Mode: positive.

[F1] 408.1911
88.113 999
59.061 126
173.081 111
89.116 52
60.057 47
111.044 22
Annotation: Formula candidates: C23H26N3O4+ (score 0.59, explains 88%). The first would be C23H25N3O4 as [M+H]+. Assuming C23H26N3O4+: fragments: 173.081 C8H13O4+, 88.113 C5H14N+, 59.061 C2H7N2+. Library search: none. Observed at 1.7 min.

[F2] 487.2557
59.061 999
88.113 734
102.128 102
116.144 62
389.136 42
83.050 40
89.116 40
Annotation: Small ions: 116.144 C7H18N+, 102.128 C6H16N+, 88.113 C5H14N+, 59.061 C2H7N2+. Formula: undetermined. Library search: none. Observed at 2.5 min.

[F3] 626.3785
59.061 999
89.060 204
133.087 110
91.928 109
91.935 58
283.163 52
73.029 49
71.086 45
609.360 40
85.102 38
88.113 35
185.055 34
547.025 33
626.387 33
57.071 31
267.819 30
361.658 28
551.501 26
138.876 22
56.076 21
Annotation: Small ions: 89.060 C4H9O2+, 59.061 C2H7N2+. Often a marker: 89.060 (polyethylene glycol unit); isomers are possible. Formula: undetermined. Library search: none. Observed at 3.7 min.

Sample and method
Organism or sample type: Homo sapiens
Mass spectrometer: Q-Exactive
Preparation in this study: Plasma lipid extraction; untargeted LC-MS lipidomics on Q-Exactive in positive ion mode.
Clinical group: early-stage lung cancer
Method: positive mode LC-MS, Q-Exactive
Material: plasma
Study: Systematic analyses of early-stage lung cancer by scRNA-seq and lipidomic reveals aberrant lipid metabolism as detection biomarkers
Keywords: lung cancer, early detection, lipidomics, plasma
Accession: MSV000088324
